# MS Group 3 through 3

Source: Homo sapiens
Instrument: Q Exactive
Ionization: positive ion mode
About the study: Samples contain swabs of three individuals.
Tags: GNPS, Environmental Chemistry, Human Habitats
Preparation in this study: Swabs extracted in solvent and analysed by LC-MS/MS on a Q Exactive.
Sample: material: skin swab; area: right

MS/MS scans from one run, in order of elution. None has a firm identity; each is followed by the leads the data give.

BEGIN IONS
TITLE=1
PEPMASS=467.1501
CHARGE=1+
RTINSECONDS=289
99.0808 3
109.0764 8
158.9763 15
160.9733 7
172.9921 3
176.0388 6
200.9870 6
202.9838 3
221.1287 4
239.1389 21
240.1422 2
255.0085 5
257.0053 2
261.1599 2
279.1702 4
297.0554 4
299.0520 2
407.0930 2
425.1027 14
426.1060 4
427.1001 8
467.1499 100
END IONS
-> Tentative composition C23H29Cl2N2O4+. (p = 0.78).
Annotated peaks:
  467.1499 C23H29Cl2N2O4+ (precursor)
  425.1027 C20H23Cl2N2O4+ loss of C3H6
  407.0930 C20H21Cl2N2O3+ loss of C3H8O
  297.0554 C14H15Cl2N2O+ loss of C9H14O3
  279.1702 C15H23N2O3+ loss of C8H6Cl2O
  261.1599 C15H21N2O2+
  239.1389 C12H19N2O3+
  221.1287 C12H17N2O2+
  200.9870 C9H7Cl2O+
  176.0388 C11H9Cl+•
  172.9921 C8H7Cl2+
  158.9763 C7H5Cl2+
  109.0764 C6H9N2+
  99.0808 C6H11O+

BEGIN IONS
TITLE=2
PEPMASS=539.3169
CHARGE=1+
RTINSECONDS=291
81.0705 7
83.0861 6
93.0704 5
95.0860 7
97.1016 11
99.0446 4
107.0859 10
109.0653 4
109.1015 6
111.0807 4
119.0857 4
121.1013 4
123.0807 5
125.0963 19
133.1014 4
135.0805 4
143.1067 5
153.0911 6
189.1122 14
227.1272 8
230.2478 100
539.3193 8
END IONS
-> By mass alone: 143.1067 C8H15O2+, 125.0963 C8H13O+, 109.1015 C8H13+, 107.0859 C8H11+, 97.1016 C7H13+, 95.0860 C7H11+, 93.0704 C7H9+, 83.0861 C6H11+, 81.0705 C6H9+. Formula candidates: C24H47N2O11+ 0.35. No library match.

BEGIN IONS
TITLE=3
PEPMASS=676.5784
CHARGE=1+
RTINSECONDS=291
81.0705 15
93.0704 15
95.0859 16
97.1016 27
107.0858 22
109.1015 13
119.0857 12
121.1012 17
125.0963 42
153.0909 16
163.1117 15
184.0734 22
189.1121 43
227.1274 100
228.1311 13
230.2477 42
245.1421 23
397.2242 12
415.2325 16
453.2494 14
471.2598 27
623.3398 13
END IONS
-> By mass alone: 163.1117 C11H15O+, 125.0963 C8H13O+, 121.1012 C9H13+, 119.0857 C9H11+, 109.1015 C8H13+, 107.0858 C8H11+, 97.1016 C7H13+, 95.0859 C7H11+, 93.0704 C7H9+, 81.0705 C6H9+. Formula: undetermined. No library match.

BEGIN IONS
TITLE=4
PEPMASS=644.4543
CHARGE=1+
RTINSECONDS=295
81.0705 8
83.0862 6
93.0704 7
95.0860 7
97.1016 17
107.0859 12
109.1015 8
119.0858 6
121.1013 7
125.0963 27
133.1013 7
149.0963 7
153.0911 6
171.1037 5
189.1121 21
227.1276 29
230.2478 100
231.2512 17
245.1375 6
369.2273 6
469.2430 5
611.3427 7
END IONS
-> By mass alone: 149.0963 C10H13O+, 133.1013 C10H13+, 125.0963 C8H13O+, 121.1013 C9H13+, 119.0858 C9H11+, 109.1015 C8H13+, 107.0859 C8H11+, 97.1016 C7H13+, 95.0860 C7H11+, 93.0704 C7H9+, 83.0862 C6H11+, 81.0705 C6H9+. Formula candidates: C38H62NO7+ 0.16. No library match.

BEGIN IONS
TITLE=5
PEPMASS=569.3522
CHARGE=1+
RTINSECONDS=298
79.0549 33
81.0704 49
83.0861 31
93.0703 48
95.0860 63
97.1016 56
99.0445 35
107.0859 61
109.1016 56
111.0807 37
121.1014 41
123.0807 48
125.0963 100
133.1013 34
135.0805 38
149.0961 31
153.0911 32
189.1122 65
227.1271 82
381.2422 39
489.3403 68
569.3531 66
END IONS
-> By mass alone: 149.0961 C10H13O+, 135.0805 C9H11O+, 133.1013 C10H13+, 125.0963 C8H13O+, 121.1014 C9H13+, 111.0807 C7H11O+, 109.1016 C8H13+, 107.0859 C8H11+, 99.0445 C5H7O2+, 97.1016 C7H13+, 95.0860 C7H11+, 93.0703 C7H9+, 83.0861 C6H11+, 81.0704 C6H9+, 79.0549 C6H7+. Formula candidates: C28H49N4O8+ 0.20. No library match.

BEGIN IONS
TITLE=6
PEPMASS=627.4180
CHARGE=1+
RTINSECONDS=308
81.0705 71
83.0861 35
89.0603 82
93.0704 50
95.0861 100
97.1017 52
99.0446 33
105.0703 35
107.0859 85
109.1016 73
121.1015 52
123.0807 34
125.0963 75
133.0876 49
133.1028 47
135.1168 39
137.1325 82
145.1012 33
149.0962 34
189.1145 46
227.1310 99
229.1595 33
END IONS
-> By mass alone: 149.0962 C10H13O+, 145.1012 C11H13+, 137.1325 C10H17+, 135.1168 C10H15+, 125.0963 C8H13O+, 121.1015 C9H13+, 109.1016 C8H13+, 107.0859 C8H11+, 105.0703 C8H9+, 99.0446 C5H7O2+, 97.1017 C7H13+, 95.0861 C7H11+, 93.0704 C7H9+, 89.0603 C4H9O2+, 83.0861 C6H11+, 81.0705 C6H9+. Formula: undetermined. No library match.

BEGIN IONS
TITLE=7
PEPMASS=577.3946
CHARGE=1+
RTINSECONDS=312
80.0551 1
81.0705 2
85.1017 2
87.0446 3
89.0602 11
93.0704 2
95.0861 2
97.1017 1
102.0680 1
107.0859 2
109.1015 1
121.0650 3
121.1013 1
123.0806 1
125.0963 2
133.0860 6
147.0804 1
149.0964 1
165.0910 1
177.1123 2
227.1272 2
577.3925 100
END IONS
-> Likely formula C28H58O10 ([M+Na]+, ion C28H58NaO10+). Another ion of the same compound would help confirm this. (p = 0.85).
Annotated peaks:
  577.3925 C28H58NaO10+ (precursor)
  227.1272 C12H19O4+
  177.1123 C8H17O4+
  165.0910 C10H13O2+
  149.0964 C10H13O+
  147.0804 C10H11O+
  133.0860 C6H13O3+
  125.0963 C8H13O+
  121.1013 C9H13+
  121.0650 C8H9O+
  109.1015 C8H13+
  107.0859 C8H11+
  97.1017 C7H13+
  95.0861 C7H11+
  93.0704 C7H9+
  89.0602 C4H9O2+
  87.0446 C4H7O2+
  85.1017 C6H13+
  81.0705 C6H9+

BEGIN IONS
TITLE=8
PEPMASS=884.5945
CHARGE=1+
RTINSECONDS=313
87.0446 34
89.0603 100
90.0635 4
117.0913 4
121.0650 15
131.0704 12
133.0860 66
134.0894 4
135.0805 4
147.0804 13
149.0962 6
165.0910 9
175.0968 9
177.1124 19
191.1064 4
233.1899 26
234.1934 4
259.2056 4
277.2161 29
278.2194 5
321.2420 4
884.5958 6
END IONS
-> Tentatively CC(C)(C)CC(C)(C)c1ccc(OCCOCCOCCOCCOCCOCCOCCOCCOCCOCCOCCOCCOCCOCCOCCO)cc1 (C44H82O16, [M+NH4]+). (p = 0.56).
Annotated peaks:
  884.5958 C44H86NO16+ (precursor)
  321.2420 C20H33O3+
  277.2161 C18H29O2+
  233.1899 C16H25O+
  177.1124 C8H17O4+
  175.0968 C8H15O4+
  165.0910 C10H13O2+
  149.0962 C10H13O+
  147.0804 C10H11O+
  133.0860 C6H13O3+
  131.0704 C6H11O3+
  121.0650 C8H9O+
  89.0603 C4H9O2+
  87.0446 C4H7O2+
Possible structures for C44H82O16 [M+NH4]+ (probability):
  56% CC(C)(C)CC(C)(C)c1ccc(OCCOCCOCCOCCOCCOCCOCCOCCOCCOCCOCCOCCOCCOCCOCCO)cc1
  44% something else
